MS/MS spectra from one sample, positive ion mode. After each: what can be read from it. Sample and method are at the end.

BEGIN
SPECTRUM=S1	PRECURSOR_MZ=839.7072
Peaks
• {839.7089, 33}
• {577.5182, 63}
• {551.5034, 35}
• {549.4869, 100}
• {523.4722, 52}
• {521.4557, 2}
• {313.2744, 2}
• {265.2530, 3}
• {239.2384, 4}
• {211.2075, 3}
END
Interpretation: Tentative composition C52H96NaO6+. It comes off at 10.3 min.
Annotated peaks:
  239.2384: C16H31O+
  839.7089: precursor

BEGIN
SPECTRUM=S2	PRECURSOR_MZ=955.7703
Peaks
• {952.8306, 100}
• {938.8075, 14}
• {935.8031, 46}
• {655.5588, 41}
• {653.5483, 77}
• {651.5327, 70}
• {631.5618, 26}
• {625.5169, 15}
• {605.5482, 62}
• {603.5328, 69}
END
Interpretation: Tentative composition C61H104NaO6+. Estimated probability 0.75. It comes off at 10.5 min.
Annotated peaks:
  655.5588: C41H76NaO4+

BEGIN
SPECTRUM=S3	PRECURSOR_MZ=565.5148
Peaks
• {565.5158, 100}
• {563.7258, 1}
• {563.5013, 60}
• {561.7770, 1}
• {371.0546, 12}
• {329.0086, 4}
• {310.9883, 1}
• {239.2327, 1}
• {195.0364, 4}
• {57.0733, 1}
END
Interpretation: Candidate ion formulas, none certain: C36H69O4+ (score 0.25, explains 41%). It comes off at 10.5 min.

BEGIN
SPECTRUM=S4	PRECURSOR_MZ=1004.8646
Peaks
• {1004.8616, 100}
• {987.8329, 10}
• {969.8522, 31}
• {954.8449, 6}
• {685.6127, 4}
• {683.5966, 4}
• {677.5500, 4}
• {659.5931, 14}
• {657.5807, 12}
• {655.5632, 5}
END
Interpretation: Tentative composition C65H114NO6+. Class: Glycerolipids. Estimated probability 0.80. It comes off at 10.7 min.
Annotated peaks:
  655.5632: C43H75O4+
  657.5807: C43H77O4+
  659.5931: C43H79O4+
  677.5500: C45H73O4+
  683.5966: C45H79O4+
  685.6127: C45H81O4+
  954.8449: C61H112NO6+ loss of C4H2
  987.8329: C65H111O6+ loss of NH3
  1004.8616: precursor

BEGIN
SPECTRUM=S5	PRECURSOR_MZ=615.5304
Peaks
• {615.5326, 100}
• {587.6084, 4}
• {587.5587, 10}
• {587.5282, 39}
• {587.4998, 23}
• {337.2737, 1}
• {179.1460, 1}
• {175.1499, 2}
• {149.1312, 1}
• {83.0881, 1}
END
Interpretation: Candidate ion formulas, none certain: C35H71N2O6+ (score 0.12, explains 58%). Losses from the precursor: C2H4 to 587.4998. It comes off at 10.5 min.

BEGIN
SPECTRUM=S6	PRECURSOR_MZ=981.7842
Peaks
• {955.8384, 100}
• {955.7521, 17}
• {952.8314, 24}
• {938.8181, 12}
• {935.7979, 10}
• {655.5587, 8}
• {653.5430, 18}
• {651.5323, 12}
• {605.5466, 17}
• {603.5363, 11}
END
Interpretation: Tentative composition C63H106NaO6+. Some main peaks are unassigned, so the spectrum may be mixed. It comes off at 10.5 min.

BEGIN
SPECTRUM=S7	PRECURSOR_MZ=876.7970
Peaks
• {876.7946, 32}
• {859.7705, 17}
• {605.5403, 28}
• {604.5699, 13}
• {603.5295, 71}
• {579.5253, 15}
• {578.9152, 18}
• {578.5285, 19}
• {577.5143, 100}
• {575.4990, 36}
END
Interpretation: Tentative composition C55H106NO6+. The call may need more than this one scan. It comes off at 10.5 min.

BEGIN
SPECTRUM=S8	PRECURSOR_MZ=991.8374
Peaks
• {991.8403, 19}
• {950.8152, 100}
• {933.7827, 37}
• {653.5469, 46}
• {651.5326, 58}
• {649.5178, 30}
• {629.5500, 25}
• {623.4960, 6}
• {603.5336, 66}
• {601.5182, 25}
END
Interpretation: Tentative composition C63H111N2O6+. This ion alone may not settle the call. Estimated probability 0.88. It comes off at 10.4 min.
Annotated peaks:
  623.4960: C36H67N2O6+
  950.8152: C61H108NO6+ loss of C2H3N
  991.8403: precursor

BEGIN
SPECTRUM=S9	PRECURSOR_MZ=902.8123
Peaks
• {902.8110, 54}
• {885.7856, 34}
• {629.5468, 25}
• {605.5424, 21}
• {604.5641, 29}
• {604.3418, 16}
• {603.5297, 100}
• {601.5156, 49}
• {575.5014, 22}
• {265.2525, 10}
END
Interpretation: The ion is C57H108NO6+. Class: Glycerolipids. Estimated probability 1.00. It comes off at 10.5 min.
Annotated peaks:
  265.2525: C18H33O+
  575.5014: C37H67O4+
  601.5156: C39H69O4+
  604.5641: C39H74NO3+
  629.5468: C41H73O4+
  885.7856: C57H105O6+ loss of NH3
  902.8110: precursor

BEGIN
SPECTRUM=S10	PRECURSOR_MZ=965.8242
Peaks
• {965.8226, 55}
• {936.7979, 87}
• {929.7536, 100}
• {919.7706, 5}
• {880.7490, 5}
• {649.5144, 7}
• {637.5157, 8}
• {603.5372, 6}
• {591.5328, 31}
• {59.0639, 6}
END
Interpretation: The ion is C61H109N2O6+. This ion alone may not settle the call. Estimated probability 0.93. It comes off at 10.3 min.
Annotated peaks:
  603.5372: C39H71O4+
  880.7490: C60H98NO3+ loss of CH11NO3
  919.7706: C60H103O6+ loss of CH6N2
  936.7979: C60H106NO6+ loss of CH3N
  965.8226: precursor

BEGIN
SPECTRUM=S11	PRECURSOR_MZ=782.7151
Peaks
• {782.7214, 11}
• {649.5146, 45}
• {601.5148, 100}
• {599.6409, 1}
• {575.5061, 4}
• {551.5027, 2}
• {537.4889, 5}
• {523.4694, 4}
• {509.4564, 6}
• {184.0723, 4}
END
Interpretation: Tentative composition C48H96NO6+. This scan alone may not settle the call. Some main peaks are unassigned, so the spectrum may be mixed. It comes off at 10.1 min.

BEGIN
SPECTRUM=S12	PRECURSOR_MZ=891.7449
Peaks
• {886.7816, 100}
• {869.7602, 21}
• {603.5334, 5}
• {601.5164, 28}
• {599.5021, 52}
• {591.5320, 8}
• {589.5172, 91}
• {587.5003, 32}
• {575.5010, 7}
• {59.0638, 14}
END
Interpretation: The ion is C56H100NaO6+. Class: Glycerolipids. This ion alone may not settle the call. Estimated probability 0.95. It comes off at 10.3 min.

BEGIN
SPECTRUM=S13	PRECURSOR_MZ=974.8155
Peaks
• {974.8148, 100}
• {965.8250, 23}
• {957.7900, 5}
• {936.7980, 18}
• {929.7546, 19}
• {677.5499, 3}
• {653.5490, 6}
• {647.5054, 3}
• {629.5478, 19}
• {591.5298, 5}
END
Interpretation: The ion is C63H108NO6+. Class: Glycerolipids. Estimated probability 0.96. It comes off at 10.3 min.
Annotated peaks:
  629.5478: C41H73O4+
  647.5054: C43H67O4+
  653.5490: C43H73O4+
  677.5499: C45H73O4+
  929.7546: C61H101O6+ loss of C2H7N
  936.7980: C60H106NO6+ loss of C3H2
  957.7900: C63H105O6+ loss of NH3
  974.8148: precursor

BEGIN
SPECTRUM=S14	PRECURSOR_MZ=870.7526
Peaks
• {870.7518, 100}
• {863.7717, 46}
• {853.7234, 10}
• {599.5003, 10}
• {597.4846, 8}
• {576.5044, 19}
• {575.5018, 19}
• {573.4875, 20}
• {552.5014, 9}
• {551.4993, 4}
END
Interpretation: The ion is C55H100NO6+. Class: Glycerolipids. Estimated probability 0.97. It comes off at 10.3 min.
Annotated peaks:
  551.4993: C35H67O4+
  552.5014: C34H66NO4+
  573.4875: C37H65O4+
  575.5018: C37H67O4+
  597.4846: C39H65O4+
  599.5003: C39H67O4+
  853.7234: C55H97O6+ loss of NH3
  870.7518: precursor

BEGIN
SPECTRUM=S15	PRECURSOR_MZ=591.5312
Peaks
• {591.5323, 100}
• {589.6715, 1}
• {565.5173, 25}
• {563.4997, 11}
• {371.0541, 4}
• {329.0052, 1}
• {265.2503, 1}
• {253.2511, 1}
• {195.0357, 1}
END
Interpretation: Candidate ion formulas, none certain: C38H71O4+ (score 0.62, explains 62%). The first would be C38H70O4 as [M+H]+. Under C38H71O4+: assigned ions: 565.5173 C36H69O4+, 563.4997 C36H67O4+. Losses from the precursor: C2H4 to 563.4997. It comes off at 10.5 min.

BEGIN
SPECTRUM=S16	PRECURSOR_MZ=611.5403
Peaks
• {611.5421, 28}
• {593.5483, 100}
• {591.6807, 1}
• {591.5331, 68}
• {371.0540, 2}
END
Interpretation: Reads as inorganic or metal-containing ion. This scan alone may not settle the call. Estimated probability 0.72. It comes off at 10.7 min.

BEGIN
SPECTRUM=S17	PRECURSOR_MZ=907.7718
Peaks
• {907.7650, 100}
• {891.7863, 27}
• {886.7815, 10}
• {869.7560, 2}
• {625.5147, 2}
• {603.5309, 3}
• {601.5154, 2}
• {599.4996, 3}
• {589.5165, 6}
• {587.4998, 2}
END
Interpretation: Tentative composition C57H104NaO6+. It comes off at 10.3 min.

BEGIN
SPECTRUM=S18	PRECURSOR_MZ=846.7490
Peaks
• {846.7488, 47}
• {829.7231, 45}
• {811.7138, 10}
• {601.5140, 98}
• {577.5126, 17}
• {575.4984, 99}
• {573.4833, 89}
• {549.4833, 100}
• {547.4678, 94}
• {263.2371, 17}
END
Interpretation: Tentative composition C53H98NO6+. The selected precursor is its M+2 isotope peak. It comes off at 10.1 min.

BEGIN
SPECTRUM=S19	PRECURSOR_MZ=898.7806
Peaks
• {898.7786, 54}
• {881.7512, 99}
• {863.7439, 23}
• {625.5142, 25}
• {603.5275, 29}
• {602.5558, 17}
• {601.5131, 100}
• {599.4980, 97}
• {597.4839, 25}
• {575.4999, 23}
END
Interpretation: The ion is C57H104NO6+. It comes off at 10.2 min.

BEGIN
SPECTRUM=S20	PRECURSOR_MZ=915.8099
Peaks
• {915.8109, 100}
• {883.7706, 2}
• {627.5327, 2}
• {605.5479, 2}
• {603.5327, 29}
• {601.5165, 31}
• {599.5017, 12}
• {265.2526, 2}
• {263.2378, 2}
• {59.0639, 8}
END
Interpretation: Tentative composition C58H108NO6+. It comes off at 10.4 min.

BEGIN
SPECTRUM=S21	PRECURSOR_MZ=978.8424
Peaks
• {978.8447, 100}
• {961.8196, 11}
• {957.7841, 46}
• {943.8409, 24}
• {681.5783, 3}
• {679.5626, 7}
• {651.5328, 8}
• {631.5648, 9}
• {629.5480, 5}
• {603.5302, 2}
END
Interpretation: Tentative composition C63H112NO6+. Class: Glycerolipids. Estimated probability 0.87. It comes off at 10.6 min.
Annotated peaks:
  629.5480: C41H73O4+
  631.5648: C41H75O4+
  651.5328: C43H71O4+
  679.5626: C45H75O4+
  681.5783: C45H77O4+
  961.8196: C63H109O6+ loss of NH3
  978.8447: precursor

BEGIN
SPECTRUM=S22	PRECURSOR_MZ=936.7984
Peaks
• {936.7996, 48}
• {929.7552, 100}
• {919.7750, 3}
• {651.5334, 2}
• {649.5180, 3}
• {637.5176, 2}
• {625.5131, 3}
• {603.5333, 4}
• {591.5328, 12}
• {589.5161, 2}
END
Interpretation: The ion is C60H106NO6+. Some main peaks are unassigned, so the spectrum may be mixed. It comes off at 10.3 min.

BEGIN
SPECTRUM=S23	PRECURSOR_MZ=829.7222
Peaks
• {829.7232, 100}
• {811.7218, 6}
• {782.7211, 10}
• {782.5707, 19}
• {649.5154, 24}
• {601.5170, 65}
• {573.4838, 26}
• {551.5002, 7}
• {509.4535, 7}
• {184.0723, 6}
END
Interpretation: Likely formula C53H96O6 ([M+H]+, ion C53H97O6+). Class: Glycerolipids. Estimated probability 0.76. It comes off at 10.1 min.
Annotated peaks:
  509.4535: C32H61O4+
  551.5002: C35H67O4+
  573.4838: C37H65O4+
  601.5170: C39H69O4+
  811.7218: C53H95O5+ loss of H2O
  829.7232: precursor

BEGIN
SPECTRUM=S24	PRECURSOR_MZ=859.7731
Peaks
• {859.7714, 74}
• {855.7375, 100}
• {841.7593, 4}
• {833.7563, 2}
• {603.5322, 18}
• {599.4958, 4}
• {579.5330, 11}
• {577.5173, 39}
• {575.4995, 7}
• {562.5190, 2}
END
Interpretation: The ion is C55H103O6+. It comes off at 10.6 min.

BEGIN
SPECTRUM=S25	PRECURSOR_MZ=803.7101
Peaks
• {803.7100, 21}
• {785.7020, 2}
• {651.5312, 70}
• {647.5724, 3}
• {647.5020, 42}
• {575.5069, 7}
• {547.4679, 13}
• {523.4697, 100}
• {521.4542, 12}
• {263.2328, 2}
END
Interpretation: Tentative composition C51H95O6+. It comes off at 10.1 min.

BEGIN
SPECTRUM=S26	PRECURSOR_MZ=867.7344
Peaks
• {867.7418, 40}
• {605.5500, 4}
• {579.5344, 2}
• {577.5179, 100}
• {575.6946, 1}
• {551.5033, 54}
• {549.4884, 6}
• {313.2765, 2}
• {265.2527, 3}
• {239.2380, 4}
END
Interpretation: Tentative composition C56H99O6+. This scan alone may not settle the call. Estimated probability 0.57. It comes off at 10.5 min.
Annotated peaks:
  239.2380: C16H31O+
  549.4884: C35H65O4+
  551.5033: C35H67O4+
  577.5179: C37H69O4+
  605.5500: C39H73O4+
  867.7418: precursor

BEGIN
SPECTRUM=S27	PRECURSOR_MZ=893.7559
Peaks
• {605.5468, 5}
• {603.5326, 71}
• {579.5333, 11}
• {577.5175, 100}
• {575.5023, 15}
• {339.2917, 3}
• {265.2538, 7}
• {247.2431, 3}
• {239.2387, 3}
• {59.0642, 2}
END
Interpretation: Tentative composition C56H102NaO6+. Estimated probability 0.54. It comes off at 10.5 min.
Annotated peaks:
  265.2538: C18H33O+

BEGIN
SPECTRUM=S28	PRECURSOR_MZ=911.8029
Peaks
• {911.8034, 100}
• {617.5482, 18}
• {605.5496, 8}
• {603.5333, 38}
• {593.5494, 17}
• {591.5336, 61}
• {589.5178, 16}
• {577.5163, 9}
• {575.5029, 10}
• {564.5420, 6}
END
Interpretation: Tentative composition C59H107O6+. It comes off at 10.6 min.
Annotated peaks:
  575.5029: C37H67O4+
  577.5163: C37H69O4+
  589.5178: C38H69O4+
  591.5336: C38H71O4+
  593.5494: C38H73O4+
  603.5333: C39H71O4+
  605.5496: C39H73O4+
  617.5482: C40H73O4+
  911.8034: precursor

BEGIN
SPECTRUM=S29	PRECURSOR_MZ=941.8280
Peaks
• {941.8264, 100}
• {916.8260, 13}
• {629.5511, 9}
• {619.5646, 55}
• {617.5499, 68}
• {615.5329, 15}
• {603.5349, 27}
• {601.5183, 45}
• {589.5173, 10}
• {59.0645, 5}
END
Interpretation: Tentative composition C60H110NO6+. It comes off at 10.7 min.

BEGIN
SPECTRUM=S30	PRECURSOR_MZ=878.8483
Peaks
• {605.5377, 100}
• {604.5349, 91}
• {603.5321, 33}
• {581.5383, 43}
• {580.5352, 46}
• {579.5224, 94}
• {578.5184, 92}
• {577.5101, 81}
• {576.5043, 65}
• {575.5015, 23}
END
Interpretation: Tentative composition C56H112NO5+. This scan alone may not settle the call. Some main peaks are unassigned, so the spectrum may be mixed. It comes off at 10.6 min.

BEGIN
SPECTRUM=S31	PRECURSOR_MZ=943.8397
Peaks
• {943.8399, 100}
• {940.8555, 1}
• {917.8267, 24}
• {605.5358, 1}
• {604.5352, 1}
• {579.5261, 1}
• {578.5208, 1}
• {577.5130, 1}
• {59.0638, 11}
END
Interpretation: Tentative composition C59H111N2O6+. This ion alone may not settle the call. Estimated probability 0.77. It comes off at 10.6 min.
Annotated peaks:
  917.8267: C57H109N2O6+ loss of C2H2
  943.8399: precursor

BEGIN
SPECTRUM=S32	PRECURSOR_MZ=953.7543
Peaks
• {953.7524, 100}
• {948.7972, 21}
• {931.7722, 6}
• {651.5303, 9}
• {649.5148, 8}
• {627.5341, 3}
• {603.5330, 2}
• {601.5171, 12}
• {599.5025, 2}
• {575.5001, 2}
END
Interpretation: Tentative composition C61H102NaO6+. Class: Glycerolipids. Estimated probability 0.80. It comes off at 10.2 min.

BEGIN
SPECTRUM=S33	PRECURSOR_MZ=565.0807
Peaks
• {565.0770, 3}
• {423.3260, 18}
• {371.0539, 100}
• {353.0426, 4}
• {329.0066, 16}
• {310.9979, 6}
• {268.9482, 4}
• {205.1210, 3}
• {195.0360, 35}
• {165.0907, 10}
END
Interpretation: Candidate ion formulas, none certain: C16H27N2O16P2+ (score 0.18, explains 82%). It comes off at 10.7 min.

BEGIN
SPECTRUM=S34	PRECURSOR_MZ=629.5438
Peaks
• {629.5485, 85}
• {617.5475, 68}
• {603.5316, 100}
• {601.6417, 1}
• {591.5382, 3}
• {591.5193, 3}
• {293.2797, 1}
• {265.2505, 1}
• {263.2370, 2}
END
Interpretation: Candidate ion formulas, none certain: C41H73O4+ (score 0.17, explains 81%). It comes off at 10.5 min.

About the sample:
Sample origin: Rattus norvegicus
Preparation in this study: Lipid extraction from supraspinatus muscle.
Sample: setting: left shoulder; material: supraspinatus muscle; health: rotator cuff tear; time: 60 days after surgery
Project: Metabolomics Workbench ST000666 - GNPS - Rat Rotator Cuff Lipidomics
Keywords: Metabolomics Workbench, ST000666, MS analysis
Accession: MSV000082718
